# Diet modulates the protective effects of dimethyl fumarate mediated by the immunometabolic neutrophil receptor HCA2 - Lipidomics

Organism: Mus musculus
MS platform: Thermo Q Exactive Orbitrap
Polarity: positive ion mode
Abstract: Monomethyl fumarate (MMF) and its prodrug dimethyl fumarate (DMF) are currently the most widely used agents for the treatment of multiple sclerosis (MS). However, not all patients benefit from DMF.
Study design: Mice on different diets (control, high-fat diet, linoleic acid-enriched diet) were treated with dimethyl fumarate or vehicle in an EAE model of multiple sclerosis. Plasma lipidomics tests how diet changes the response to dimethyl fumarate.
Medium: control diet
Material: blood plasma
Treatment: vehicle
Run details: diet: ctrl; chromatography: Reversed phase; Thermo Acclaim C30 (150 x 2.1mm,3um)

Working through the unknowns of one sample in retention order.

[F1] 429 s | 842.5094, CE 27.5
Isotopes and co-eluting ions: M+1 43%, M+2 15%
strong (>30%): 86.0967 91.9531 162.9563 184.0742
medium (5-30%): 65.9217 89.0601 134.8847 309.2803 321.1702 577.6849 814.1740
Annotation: Probably PC 38:7, C46H78NO8P, as [M+K]+. This ion alone may not settle the call. (p = 0.86).
Annotated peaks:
  86.0967 = C5H12N+
  162.9563 = C2H5KO4P+
  309.2803 = C20H37O2+
  321.1702 = C18H25O5+

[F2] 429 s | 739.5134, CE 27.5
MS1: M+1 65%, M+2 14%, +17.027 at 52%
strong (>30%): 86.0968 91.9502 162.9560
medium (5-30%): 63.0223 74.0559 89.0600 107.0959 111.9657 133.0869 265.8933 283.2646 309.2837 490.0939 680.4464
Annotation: Probably SM 34:2;O2, C39H77N2O6P, as [M+K]+. This ion alone may not settle the call. (p = 0.79).
Annotated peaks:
  63.0223 = C5H3+
  86.0968 = C5H12N+
  162.9560 = C2H5KO4P+
  283.2646 = C18H35O2+
  680.4464 = C36H68KNO6P+

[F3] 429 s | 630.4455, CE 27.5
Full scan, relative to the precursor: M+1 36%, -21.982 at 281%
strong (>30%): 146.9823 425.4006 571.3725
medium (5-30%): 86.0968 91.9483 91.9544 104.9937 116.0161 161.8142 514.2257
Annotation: C32H66NNaO7P+; most likely C32H66NO7P as [M+Na]+. No structure assigned. Likely class: Glycerophospholipids. (p = 0.70).
Annotated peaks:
  86.0968 = C5H12N+
  146.9823 = C2H5NaO4P+
  425.4006 = C27H53O3+
  571.3725 = C29H57NaO7P+

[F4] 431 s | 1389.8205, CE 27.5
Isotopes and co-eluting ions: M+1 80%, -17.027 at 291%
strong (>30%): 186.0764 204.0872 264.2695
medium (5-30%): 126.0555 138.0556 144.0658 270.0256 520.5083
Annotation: [M+NH4]+ of C65H117N3O27; a weak lead is CCCCCCCCCCCCCC=CC(O)C(COC1OC(CO)C(OC2OC(CO)C(OC3OC(CO)C(O)C(O)C3NC(C)=O)C(OC3(C(=O)O)CC(O)C(NC(=O)CO)C(C(O)C(O)CO)O3)C2O)C(O)C1O)NC(=O)CCCCCCCCCCCCCCC or something close to it. (p = 0.50).
Annotated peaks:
  126.0555 = C6H8NO2+
  138.0556 = C7H8NO2+
  144.0658 = C6H10NO3+
  186.0764 = C8H12NO4+
  204.0872 = C8H14NO5+
  264.2695 = C18H34N+
  270.0256 = C10H8NO8+
Candidates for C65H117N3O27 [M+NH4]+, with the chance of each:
  CCCCCCCCCCCCCC=CC(O)C(COC1OC(CO)C(OC2OC(CO)C(OC3OC(CO)C(O)C(O)C3NC(C)=O)C(OC3(C(=O)O)CC(O)C(NC(=O)CO)C(C(O)C(O)CO)O3)C2O)C(O)C1O)NC(=O)CCCCCCCCCCCCCCC (17%)
  other (83%)

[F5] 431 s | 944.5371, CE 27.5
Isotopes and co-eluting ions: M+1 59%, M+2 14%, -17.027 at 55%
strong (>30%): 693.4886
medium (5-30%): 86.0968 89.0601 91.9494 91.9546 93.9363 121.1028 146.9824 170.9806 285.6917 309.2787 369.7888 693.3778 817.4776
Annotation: Fragments with one fitting formula: 121.1028 C9H13+, 89.0601 C4H9O2+, 86.0968 C5H12N+.

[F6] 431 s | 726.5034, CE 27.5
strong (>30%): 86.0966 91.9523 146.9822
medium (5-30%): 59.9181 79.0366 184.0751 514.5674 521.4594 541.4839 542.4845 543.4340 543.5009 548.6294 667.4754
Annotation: Probably PC 30:1, C38H74NO8P, as [M+Na]+. (p = 0.73) The spectrum may be mixed.
Annotated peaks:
  86.0966 = C5H12N+
  146.9822 = C2H5NaO4P+
  541.4839 = C33H65O5+
  667.4754 = C38H68O7P+

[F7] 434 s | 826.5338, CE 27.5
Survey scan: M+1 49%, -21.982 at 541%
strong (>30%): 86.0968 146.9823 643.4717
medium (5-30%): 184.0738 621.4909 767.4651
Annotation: C46H78NNaO8P+; most likely C46H78NO8P as [M+Na]+. No structure assigned. Likely class: Glycerophospholipids. (p = 0.85).
Annotated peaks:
  86.0968 = C5H12N+
  146.9823 = C2H5NaO4P+
  767.4651 = C43H69NaO8P+

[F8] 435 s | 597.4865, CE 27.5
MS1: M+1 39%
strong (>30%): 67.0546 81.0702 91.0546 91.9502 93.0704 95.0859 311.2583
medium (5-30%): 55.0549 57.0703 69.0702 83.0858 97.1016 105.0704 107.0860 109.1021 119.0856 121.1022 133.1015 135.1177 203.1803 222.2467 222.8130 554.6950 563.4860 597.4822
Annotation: Fragments with one fitting formula: 135.1177 C10H15+, 133.1015 C10H13+, 121.1022 C9H13+, 119.0856 C9H11+, 109.1021 C8H13+, 107.0860 C8H11+, 105.0704 C8H9+, 97.1016 C7H13+, 95.0859 C7H11+, 93.0704 C7H9+, 91.0546 C7H7+, 83.0858 C6H11+, 81.0702 C6H9+, 69.0702 C5H9+, 67.0546 C5H7+, 57.0703 C4H9+, 55.0549 C4H7+.

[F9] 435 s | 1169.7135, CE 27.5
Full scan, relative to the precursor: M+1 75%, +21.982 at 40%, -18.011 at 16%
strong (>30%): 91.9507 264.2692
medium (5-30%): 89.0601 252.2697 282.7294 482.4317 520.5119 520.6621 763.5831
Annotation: [M+H]+ of C57H104N2O22; a weak lead is CCCCCCCCCCCCCC=CC(O)C(COC1OC(CO)C(OC2OC(CO)C(O)C(OC3(C(=O)O)CC(O)C(NC(=O)CO)C(C(O)C(O)CO)O3)C2O)C(O)C1O)NC(=O)CCCCCCCCCCCCCCC or something close to it. (p = 0.51).
Annotated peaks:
  89.0601 = C4H9O2+
  252.2697 = C17H34N+
  264.2692 = C18H34N+
  763.5831 = C44H79N2O8+
Candidates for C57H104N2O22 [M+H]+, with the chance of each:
  CCCCCCCCCCCCCC=CC(O)C(COC1OC(CO)C(OC2OC(CO)C(O)C(OC3(C(=O)O)CC(O)C(NC(=O)CO)C(C(O)C(O)CO)O3)C2O)C(O)C1O)NC(=O)CCCCCCCCCCCCCCC (16%)
  other (84%)

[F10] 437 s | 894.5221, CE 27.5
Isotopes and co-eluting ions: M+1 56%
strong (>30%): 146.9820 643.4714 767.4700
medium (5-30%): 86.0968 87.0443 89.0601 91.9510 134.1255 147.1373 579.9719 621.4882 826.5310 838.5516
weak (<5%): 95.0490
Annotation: Fragments with one fitting formula: 147.1373 C8H19O2+, 89.0601 C4H9O2+, 87.0443 C4H7O2+, 86.0968 C5H12N+.

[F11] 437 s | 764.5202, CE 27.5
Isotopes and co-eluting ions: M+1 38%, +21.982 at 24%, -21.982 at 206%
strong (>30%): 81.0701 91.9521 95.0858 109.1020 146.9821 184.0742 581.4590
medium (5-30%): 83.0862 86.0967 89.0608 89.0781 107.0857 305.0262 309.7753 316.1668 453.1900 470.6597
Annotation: Ion formula probably C43H75NO8P+. This scan alone may not settle the call. (p = 0.70).
Annotated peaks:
  81.0701 = C6H9+
  83.0862 = C6H11+
  86.0967 = C5H12N+
  95.0858 = C7H11+
  107.0857 = C8H11+
  109.1020 = C8H13+
  184.0742 = C5H15NO4P+
  316.1668 = C15H27NO4P+
  453.1900 = C22H32NO7P+•

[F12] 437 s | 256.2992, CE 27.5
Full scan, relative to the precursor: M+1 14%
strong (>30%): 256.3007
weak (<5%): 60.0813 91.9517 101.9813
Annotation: Ion formula C17H38N+; adduct and structure open.

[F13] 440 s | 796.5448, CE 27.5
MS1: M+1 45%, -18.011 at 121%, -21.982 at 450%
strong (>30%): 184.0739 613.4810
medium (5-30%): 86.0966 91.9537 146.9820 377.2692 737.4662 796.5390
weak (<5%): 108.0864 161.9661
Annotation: Ion formula probably C42H80NNaO9P+. This ion alone may not settle the call. (p = 0.84).
Annotated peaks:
  86.0966 = C5H12N+
  146.9820 = C2H5NaO4P+

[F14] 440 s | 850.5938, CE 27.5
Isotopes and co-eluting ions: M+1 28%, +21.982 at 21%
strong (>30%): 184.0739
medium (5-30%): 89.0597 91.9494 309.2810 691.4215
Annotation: Probably PC 40:6;O, C48H84NO9P, as [M+H]+. (p = 0.78).
Annotated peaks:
  184.0739 = C5H15NO4P+
  309.2810 = C20H37O2+

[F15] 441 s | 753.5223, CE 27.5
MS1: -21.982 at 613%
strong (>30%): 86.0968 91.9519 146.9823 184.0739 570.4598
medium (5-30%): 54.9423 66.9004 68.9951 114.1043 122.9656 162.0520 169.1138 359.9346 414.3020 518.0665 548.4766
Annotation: Probably PC 32:2, C40H76NO8P, as [M+Na]+. The selected precursor is its M+1 isotope peak. (p = 0.76)

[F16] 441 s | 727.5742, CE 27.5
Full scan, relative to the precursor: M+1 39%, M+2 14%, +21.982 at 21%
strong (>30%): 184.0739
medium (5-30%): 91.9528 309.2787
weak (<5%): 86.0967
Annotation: C41H80N2O6P+; most likely C41H79N2O6P as [M+H]+. No structure assigned. Likely class: Sphingolipids. (p = 0.87).
Annotated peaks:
  86.0967 = C5H12N+
  184.0739 = C5H15NO4P+
  309.2787 = C20H37O2+

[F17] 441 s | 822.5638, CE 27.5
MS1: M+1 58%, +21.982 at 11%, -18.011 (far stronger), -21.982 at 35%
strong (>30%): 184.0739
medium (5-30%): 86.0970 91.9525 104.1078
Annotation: Tentatively the lipid PC 38:6;O (C46H80NO9P, [M+H]+). (p = 0.56).
Annotated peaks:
  86.0970 = C5H12N+
  104.1078 = C5H14NO+
  184.0739 = C5H15NO4P+

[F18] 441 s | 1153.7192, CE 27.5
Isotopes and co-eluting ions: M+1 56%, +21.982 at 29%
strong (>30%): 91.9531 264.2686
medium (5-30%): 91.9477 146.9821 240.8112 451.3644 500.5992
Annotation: Ion formula probably C57H105N2O21+. Much of the strong signal is not assigned to this ion.

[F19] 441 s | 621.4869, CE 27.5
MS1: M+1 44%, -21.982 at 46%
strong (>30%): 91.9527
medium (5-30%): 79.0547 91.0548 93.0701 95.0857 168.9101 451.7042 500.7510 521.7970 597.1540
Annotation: Ion formula probably C41H65O4+. Much of the strong signal is not assigned to this ion.
